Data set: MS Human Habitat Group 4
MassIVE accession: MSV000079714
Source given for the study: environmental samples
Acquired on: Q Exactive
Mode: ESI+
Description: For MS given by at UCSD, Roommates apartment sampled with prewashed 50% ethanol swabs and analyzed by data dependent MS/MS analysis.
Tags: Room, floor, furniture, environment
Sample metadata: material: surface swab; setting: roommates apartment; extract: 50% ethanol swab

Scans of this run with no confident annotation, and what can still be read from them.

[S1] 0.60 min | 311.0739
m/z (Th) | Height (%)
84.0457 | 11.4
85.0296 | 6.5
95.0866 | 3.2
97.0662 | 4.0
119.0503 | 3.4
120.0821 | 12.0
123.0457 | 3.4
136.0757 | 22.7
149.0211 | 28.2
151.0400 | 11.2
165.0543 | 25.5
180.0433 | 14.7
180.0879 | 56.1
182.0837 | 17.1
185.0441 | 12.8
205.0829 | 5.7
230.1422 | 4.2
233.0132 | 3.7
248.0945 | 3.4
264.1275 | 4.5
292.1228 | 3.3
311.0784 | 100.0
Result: Losses from the precursor: C6H10O5 to 149.0211. By mass alone: 136.0757 C8H10NO+. Possible markers: 136.0757 (tyrosine immonium). No confident formula. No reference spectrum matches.

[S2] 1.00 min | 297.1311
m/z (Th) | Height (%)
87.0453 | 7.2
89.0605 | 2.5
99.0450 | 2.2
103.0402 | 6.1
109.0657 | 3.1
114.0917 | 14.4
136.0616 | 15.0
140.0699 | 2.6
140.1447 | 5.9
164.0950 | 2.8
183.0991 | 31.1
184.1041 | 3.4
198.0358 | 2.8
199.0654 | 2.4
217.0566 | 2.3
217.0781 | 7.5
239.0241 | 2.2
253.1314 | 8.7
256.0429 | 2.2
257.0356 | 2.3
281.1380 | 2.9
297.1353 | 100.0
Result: By mass alone: 136.0616 C5H6N5+, 114.0917 C6H12NO+. Possible markers: 136.0616 (protonated adenine). No confident formula. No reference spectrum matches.

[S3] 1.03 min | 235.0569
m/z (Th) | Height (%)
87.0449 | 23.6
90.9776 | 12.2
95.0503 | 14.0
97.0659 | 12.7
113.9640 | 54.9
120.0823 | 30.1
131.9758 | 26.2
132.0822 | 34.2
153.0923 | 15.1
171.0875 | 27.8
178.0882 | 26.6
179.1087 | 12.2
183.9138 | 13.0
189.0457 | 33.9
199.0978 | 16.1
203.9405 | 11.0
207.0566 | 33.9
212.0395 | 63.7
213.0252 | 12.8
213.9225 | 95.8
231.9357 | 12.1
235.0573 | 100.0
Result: No confident formula. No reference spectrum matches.

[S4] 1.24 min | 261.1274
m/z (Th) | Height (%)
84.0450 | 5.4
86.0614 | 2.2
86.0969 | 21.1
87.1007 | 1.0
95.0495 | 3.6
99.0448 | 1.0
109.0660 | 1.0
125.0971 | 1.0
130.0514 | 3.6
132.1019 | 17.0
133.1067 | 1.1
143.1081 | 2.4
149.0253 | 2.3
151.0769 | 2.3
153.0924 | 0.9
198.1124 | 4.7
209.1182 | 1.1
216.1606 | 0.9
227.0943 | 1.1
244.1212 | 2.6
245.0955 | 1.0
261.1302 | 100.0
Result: By mass alone: 132.1019 C6H14NO2+, 95.0495 C6H7O+, 86.0969 C5H12N+, 84.0450 C4H6NO+. Possible markers: 86.0969 (leucine or isoleucine immonium), 84.0450 (glutamate or glutamine fragment). Ranked ion formulas (unconfirmed): C11H21N2O3S+ (score 0.08, explains 48%). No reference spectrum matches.

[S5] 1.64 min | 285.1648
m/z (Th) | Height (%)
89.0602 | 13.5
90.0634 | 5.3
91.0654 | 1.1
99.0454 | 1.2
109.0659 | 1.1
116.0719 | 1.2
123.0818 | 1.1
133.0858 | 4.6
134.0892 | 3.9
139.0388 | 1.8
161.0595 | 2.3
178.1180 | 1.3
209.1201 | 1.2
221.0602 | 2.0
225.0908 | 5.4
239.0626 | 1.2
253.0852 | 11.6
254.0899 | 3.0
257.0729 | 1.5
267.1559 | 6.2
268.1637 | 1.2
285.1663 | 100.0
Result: By mass alone: 133.0858 C6H13O3+, 89.0602 C4H9O2+. Possible markers: 133.0858 (polyethylene glycol unit), 89.0602 (polyethylene glycol unit). No confident formula. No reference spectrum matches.

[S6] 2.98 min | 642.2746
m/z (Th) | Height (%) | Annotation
140.0467 | 2.2 | 
151.0387 | 2.9 | 
155.0699 | 3.8 | 
181.0493 | 100.0 | C9H9O4+
182.0527 | 10.3 | 
184.0730 | 2.7 | 
193.0857 | 3.2 | 
199.0597 | 7.8 | C9H11O5+
247.1325 | 3.1 | 
265.1431 | 18.9 | C15H21O4+
266.1462 | 3.4 | 
325.0912 | 5.2 | C15H17O8+
343.1019 | 9.1 | C15H19O9+
Result: Tentatively COc1cc(C(=O)OCC2OC(OC3CC4(C)COC(C)(C3)C4(O)C=CC(C)=CC(=O)O)C(O)C(O)C2O)cc(OC)c1O or a related isomer (C30H40O14, [M+NH4]+).
Candidates for C30H40O14 [M+NH4]+, with the chance of each: COc1cc(C(=O)OCC2OC(OC3CC4(C)COC(C)(C3)C4(O)C=CC(C)=CC(=O)O)C(O)C(O)C2O)cc(OC)c1O (0.57); other (0.43)

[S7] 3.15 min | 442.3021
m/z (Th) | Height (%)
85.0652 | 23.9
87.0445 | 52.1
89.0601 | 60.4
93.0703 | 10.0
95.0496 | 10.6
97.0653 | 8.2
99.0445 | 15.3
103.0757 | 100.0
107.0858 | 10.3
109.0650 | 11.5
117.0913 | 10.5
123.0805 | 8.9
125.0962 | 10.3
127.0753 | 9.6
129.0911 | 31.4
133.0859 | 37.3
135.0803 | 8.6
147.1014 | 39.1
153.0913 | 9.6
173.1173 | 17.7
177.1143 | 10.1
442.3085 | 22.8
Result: By mass alone: 173.1173 C9H17O3+, 153.0913 C9H13O2+, 147.1014 C7H15O3+, 135.0803 C9H11O+, 133.0859 C6H13O3+, 129.0911 C7H13O2+, 127.0753 C7H11O2+, 125.0962 C8H13O+, 123.0805 C8H11O+, 117.0913 C6H13O2+, 109.0650 C7H9O+, 107.0858 C8H11+, 103.0757 C5H11O2+, 99.0445 C5H7O2+, 97.0653 C6H9O+, 95.0496 C6H7O+, 93.0703 C7H9+, 89.0601 C4H9O2+, 87.0445 C4H7O2+, 85.0652 C5H9O+. Possible markers: 133.0859 (polyethylene glycol unit), 89.0601 (polyethylene glycol unit). Ranked ion formulas (unconfirmed): C20H44NO9+ (score 0.34, explains 100%). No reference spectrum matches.

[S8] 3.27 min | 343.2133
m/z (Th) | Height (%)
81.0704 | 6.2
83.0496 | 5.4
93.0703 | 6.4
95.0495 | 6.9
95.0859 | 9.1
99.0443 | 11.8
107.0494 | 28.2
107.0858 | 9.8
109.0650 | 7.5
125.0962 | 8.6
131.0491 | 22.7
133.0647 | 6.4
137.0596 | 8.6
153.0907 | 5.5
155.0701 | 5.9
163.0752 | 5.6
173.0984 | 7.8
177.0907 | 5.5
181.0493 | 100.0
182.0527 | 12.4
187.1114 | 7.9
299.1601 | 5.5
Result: By mass alone: 155.0701 C8H11O3+, 125.0962 C8H13O+, 109.0650 C7H9O+, 107.0858 C8H11+, 107.0494 C7H7O+, 99.0443 C5H7O2+, 95.0859 C7H11+, 95.0495 C6H7O+, 93.0703 C7H9+, 83.0496 C5H7O+, 81.0704 C6H9+. No confident formula. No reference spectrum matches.

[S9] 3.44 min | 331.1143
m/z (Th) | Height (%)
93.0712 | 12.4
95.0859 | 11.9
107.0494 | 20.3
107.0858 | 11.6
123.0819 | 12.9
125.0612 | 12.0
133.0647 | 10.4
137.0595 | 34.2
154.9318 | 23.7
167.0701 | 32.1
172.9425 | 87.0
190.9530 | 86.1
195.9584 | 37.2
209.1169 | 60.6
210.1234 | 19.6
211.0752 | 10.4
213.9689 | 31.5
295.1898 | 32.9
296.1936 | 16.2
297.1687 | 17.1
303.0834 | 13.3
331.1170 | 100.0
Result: Losses from the precursor: C2H4 to 303.0834. By mass alone: 107.0858 C8H11+, 107.0494 C7H7O+, 95.0859 C7H11+. No confident formula. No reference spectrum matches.

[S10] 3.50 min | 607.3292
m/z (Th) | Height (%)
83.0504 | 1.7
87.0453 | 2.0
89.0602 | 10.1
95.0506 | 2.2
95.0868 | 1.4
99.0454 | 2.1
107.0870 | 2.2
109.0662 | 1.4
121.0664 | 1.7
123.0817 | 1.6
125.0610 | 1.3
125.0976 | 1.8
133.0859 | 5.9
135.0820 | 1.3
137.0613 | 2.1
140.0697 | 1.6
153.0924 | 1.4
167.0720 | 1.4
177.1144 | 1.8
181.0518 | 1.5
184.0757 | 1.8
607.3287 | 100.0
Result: The ion is C27H52NaO13+. This ion alone may not settle the call.

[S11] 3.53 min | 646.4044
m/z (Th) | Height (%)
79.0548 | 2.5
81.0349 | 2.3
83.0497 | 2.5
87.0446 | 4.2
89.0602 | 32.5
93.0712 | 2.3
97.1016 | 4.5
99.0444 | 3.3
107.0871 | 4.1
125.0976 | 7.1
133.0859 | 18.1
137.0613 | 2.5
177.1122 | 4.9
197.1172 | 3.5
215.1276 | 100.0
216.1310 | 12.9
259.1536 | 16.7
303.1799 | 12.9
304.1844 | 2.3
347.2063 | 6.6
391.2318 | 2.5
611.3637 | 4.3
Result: By mass alone: 133.0859 C6H13O3+, 89.0602 C4H9O2+. Possible markers: 133.0859 (polyethylene glycol unit), 89.0602 (polyethylene glycol unit). No confident formula. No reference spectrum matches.

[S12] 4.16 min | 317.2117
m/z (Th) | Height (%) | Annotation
83.0860 | 7.1 | C6H11+
91.0546 | 17.2 | C7H7+
93.0702 | 7.0 | C7H9+
95.0859 | 7.3 | C7H11+
107.0858 | 6.1 | C8H11+
111.0807 | 6.5 | C7H11O+
123.1169 | 11.6 | C9H15+
125.0961 | 6.4 | C8H13O+
149.0960 | 8.8 | C10H13O+
175.0985 | 6.9 | 
175.1141 | 6.4 | 
197.1353 | 6.2 | 
211.1477 | 6.9 | C16H19+
215.1427 | 14.5 | C15H19O+
226.2164 | 10.6 | 
243.2103 | 6.4 | C18H27+
253.1950 | 15.1 | C19H25+
271.1740 | 10.8 | 
271.2097 | 32.0 | 
272.2129 | 8.0 | 
299.1996 | 9.6 | C20H27O2+
317.2102 | 100.0 | C20H29O3+ precursor
Result: Likely formula C20H28O3 ([M+H]+, ion C20H29O3+).

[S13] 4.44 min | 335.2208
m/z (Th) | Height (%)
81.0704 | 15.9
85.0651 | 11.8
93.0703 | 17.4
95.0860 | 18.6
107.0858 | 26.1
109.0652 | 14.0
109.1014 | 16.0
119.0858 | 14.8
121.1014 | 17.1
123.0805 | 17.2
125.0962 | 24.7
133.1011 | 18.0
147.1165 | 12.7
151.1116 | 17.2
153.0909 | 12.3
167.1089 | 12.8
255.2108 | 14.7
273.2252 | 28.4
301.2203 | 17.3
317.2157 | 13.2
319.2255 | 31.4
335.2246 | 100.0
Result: By mass alone: 151.1116 C10H15O+, 147.1165 C11H15+, 133.1011 C10H13+, 125.0962 C8H13O+, 123.0805 C8H11O+, 121.1014 C9H13+, 119.0858 C9H11+, 109.1014 C8H13+, 109.0652 C7H9O+, 107.0858 C8H11+, 95.0860 C7H11+, 93.0703 C7H9+, 85.0651 C5H9O+, 81.0704 C6H9+. No confident formula. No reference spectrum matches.

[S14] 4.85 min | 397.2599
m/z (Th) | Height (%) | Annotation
81.0704 | 7.3 | C6H9+
89.0601 | 4.6 | 
93.0702 | 4.8 | C7H9+
95.0859 | 7.1 | C7H11+
97.1015 | 10.9 | C7H13+
106.0653 | 100.0 | C7H8N+
107.0686 | 7.5 | 
107.0856 | 7.1 | C8H11+
109.1013 | 15.1 | C8H13+
119.0856 | 4.9 | C9H11+
125.0961 | 15.4 | C8H13O+
132.0443 | 25.8 | C8H6NO+
175.0389 | 7.4 | 
189.1119 | 11.1 | 
225.1014 | 4.7 | C14H13N2O+
227.1275 | 7.3 | 
245.1164 | 9.1 | 
298.1908 | 65.9 | C18H24N3O+
299.1942 | 14.9 | 
324.1700 | 27.0 | C19H22N3O2+
325.1727 | 6.4 | 
397.2624 | 5.7 | C23H33N4O2+ precursor
Result: Likely formula C23H32N4O2 ([M+H]+, ion C23H33N4O2+). Likely class: Benzene and substituted derivatives.
Candidates for C23H32N4O2 [M+H]+, with the chance of each: CCCCNC(=O)Nc1ccc(Cc2ccc(NC(=O)NCCCC)cc2)cc1 (0.43); CC(C)CNC(=O)Nc1ccc(Cc2ccc(NC(=O)NCC(C)C)cc2)cc1 (0.05); other (0.52)

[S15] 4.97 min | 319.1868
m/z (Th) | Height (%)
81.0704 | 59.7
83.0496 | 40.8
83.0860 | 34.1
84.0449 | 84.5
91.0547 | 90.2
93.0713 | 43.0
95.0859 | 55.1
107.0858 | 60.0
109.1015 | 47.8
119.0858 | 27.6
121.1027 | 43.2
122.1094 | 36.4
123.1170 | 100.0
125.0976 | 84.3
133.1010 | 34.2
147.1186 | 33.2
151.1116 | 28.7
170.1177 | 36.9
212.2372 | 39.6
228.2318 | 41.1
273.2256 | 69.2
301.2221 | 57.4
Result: By mass alone: 170.1177 C9H16NO2+, 151.1116 C10H15O+, 133.1010 C10H13+, 123.1170 C9H15+, 119.0858 C9H11+, 109.1015 C8H13+, 107.0858 C8H11+, 95.0859 C7H11+, 91.0547 C7H7+, 84.0449 C4H6NO+, 83.0860 C6H11+, 83.0496 C5H7O+, 81.0704 C6H9+. Possible markers: 91.0547 (benzyl or tropylium), 84.0449 (glutamate or glutamine fragment). Ranked ion formulas (unconfirmed): C15H31N2OS2+ (score 0.13, explains 66%). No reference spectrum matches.

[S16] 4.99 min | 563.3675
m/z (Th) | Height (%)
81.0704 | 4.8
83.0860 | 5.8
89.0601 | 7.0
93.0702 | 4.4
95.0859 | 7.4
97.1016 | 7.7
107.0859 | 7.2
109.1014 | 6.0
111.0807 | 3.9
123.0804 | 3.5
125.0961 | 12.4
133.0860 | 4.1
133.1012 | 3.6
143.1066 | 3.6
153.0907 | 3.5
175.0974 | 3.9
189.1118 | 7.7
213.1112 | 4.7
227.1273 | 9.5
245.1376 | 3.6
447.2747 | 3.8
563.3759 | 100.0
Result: By mass alone: 143.1066 C8H15O2+, 133.1012 C10H13+, 133.0860 C6H13O3+, 125.0961 C8H13O+, 123.0804 C8H11O+, 111.0807 C7H11O+, 109.1014 C8H13+, 107.0859 C8H11+, 97.1016 C7H13+, 95.0859 C7H11+, 93.0702 C7H9+, 89.0601 C4H9O2+, 83.0860 C6H11+, 81.0704 C6H9+. Possible markers: 133.0860 (polyethylene glycol unit), 89.0601 (polyethylene glycol unit). Ranked ion formulas (unconfirmed): C31H51N2O7+ (score 0.45, explains 96%). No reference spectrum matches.

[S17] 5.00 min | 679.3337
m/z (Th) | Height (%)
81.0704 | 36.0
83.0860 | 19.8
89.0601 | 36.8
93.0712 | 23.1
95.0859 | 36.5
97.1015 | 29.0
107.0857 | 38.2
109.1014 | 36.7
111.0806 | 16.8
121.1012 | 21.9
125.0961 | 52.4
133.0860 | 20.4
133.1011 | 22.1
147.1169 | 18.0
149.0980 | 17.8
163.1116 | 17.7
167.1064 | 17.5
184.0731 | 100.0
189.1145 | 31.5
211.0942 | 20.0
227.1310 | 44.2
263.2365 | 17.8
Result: By mass alone: 163.1116 C11H15O+, 147.1169 C11H15+, 133.1011 C10H13+, 133.0860 C6H13O3+, 125.0961 C8H13O+, 121.1012 C9H13+, 111.0806 C7H11O+, 109.1014 C8H13+, 107.0857 C8H11+, 97.1015 C7H13+, 95.0859 C7H11+, 89.0601 C4H9O2+, 83.0860 C6H11+, 81.0704 C6H9+. Possible markers: 133.0860 (polyethylene glycol unit), 89.0601 (polyethylene glycol unit). No confident formula. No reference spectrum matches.

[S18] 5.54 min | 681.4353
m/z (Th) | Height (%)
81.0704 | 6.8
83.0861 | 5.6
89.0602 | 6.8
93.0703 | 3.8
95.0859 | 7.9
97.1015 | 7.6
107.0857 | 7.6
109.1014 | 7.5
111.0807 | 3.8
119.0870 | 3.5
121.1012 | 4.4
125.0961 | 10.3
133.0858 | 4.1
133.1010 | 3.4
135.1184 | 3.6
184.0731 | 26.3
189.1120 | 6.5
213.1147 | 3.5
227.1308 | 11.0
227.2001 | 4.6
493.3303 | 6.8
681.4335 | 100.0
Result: By mass alone: 133.1010 C10H13+, 133.0858 C6H13O3+, 125.0961 C8H13O+, 121.1012 C9H13+, 111.0807 C7H11O+, 109.1014 C8H13+, 107.0857 C8H11+, 97.1015 C7H13+, 95.0859 C7H11+, 93.0703 C7H9+, 89.0602 C4H9O2+, 83.0861 C6H11+, 81.0704 C6H9+. Possible markers: 133.0858 (polyethylene glycol unit), 89.0602 (polyethylene glycol unit). No confident formula. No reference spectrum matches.

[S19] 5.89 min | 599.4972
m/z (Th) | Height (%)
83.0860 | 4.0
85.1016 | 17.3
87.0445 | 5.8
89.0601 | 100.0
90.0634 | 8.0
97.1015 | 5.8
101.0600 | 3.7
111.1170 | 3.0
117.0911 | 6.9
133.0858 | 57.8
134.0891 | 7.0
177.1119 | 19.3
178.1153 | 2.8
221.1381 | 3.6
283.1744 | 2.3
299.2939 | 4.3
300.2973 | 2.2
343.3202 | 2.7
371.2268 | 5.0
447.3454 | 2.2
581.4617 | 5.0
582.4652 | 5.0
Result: By mass alone: 133.0858 C6H13O3+, 117.0911 C6H13O2+, 97.1015 C7H13+, 89.0601 C4H9O2+, 87.0445 C4H7O2+, 85.1016 C6H13+. Possible markers: 133.0858 (polyethylene glycol unit), 89.0601 (polyethylene glycol unit). No confident formula. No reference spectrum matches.

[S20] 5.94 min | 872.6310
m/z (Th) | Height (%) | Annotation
85.1017 | 2.0 | 
87.0445 | 2.9 | 
89.0601 | 5.9 | C4H9O2+
95.0860 | 2.5 | 
109.1014 | 2.4 | 
115.1119 | 2.8 | 
117.0912 | 2.8 | 
133.0858 | 2.9 | 
143.1065 | 2.1 | 
171.1377 | 100.0 | C10H19O2+
172.1410 | 10.5 | 
173.1537 | 4.5 | C10H21O2+
199.1690 | 14.2 | C12H23O2+
227.2002 | 94.5 | C14H27O2+
228.2036 | 15.2 | 
255.2316 | 2.3 | 
311.2935 | 2.6 | 
872.6313 | 4.3 | C44H90NO15+ precursor
Result: Likely CCCCCCCCCCCC(=O)OCCOCCOCCOCCOCCOCCOCCOCCOCCOCCOCCOCCOC(=O)CCCCCCC or a close isomer (C44H86O15, [M+NH4]+).
Candidates for C44H86O15 [M+NH4]+, with the chance of each: CCCCCCCCCCCC(=O)OCCOCCOCCOCCOCCOCCOCCOCCOCCOCCOCCOCCOC(=O)CCCCCCC (0.74); CCCCCCCCCCCC(=O)OCCOCCOCCOCCOCCOCCOCCOCCOCCOCCOCCOCCOC(=O)C(CC)CCCC (0.03); other (0.23)

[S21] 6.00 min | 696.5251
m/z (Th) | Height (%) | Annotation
81.0705 | 3.0 | 
83.0861 | 2.9 | 
85.0764 | 3.8 | 
85.1016 | 4.7 | C6H13+
87.0445 | 3.3 | 
89.0601 | 20.0 | C4H9O2+
95.0859 | 3.5 | 
97.1015 | 3.1 | 
109.1013 | 5.7 | C8H13+
115.0755 | 2.9 | 
117.0910 | 4.1 | C6H13O2+
133.0859 | 11.4 | C6H13O3+
143.1066 | 8.2 | C8H15O2+
171.1377 | 98.7 | C10H19O2+
172.1412 | 11.1 | 
177.1125 | 3.3 | 
199.1691 | 13.7 | C12H23O2+
227.2002 | 100.0 | C14H27O2+
228.2037 | 16.3 | 
255.2303 | 4.6 | 
311.2938 | 63.6 | C20H39O2+
696.5179 | 5.6 | C36H74NO11+ precursor
Result: Tentatively CCCCCCCCCCCC(=O)OCCOCCOCCOCCOCCOCCOCCOCCOC(=O)CCCCCCC or a related isomer (C36H70O11, [M+NH4]+). Likely class: Fatty Acyls.
Candidates for C36H70O11 [M+NH4]+, with the chance of each: CCCCCCCCCCCC(=O)OCCOCCOCCOCCOCCOCCOCCOCCOC(=O)CCCCCCC (0.56); CCCCCCCCCCCC(=O)OCCOCCOCCOCCOCCOCCOCCOCCOC(=O)C(CC)CCCC (0.13); other (0.31)

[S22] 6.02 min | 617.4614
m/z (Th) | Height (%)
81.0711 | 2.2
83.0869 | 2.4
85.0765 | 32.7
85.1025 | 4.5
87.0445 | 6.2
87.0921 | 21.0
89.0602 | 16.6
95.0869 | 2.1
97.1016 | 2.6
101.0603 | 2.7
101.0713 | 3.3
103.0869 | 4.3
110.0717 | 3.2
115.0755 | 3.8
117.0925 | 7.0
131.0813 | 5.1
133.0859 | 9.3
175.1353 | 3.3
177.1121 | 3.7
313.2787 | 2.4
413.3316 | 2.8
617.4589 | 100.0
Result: Best ion formula, uncertain: C32H66NaO9+. This ion alone may not settle the call.

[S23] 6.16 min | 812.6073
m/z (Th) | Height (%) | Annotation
85.1017 | 4.2 | C6H13+
87.0445 | 3.0 | 
89.0601 | 16.2 | C4H9O2+
95.0861 | 3.2 | 
117.0910 | 3.6 | 
133.0859 | 8.3 | C6H13O3+
171.1377 | 24.5 | C10H19O2+
172.1413 | 2.7 | 
177.1120 | 3.1 | 
185.1536 | 4.4 | C11H21O2+
199.1691 | 100.0 | C12H23O2+
200.1724 | 12.5 | 
227.2002 | 95.3 | C14H27O2+
228.2036 | 15.3 | 
255.2313 | 22.5 | C16H31O2+
256.2350 | 4.1 | 
699.5283 | 2.7 | 
716.5522 | 7.6 | 
717.5562 | 2.0 | 
812.6088 | 5.3 | C42H86NO13+ precursor
Result: Likely CCCCCCCCCCCC(=O)OCCOCCOCCOCCOCCOCCOCCOCCOCCOCCOC(=O)CCCCCCCCC or a close isomer (C42H82O13, [M+NH4]+). Likely class: Glycerolipids.
Candidates for C42H82O13 [M+NH4]+, with the chance of each: CCCCCCCCCCCC(=O)OCCOCCOCCOCCOCCOCCOCCOCCOCCOCCOC(=O)CCCCCCCCC (0.74); other (0.26)

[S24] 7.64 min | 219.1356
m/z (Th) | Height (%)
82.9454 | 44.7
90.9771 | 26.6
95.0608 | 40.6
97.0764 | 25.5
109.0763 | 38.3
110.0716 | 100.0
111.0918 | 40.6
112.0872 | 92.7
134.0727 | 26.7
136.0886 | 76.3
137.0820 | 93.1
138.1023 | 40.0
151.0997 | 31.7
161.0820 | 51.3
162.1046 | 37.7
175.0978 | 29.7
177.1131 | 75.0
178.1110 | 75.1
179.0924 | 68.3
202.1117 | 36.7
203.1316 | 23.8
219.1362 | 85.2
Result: The ion is C10H15N6+.
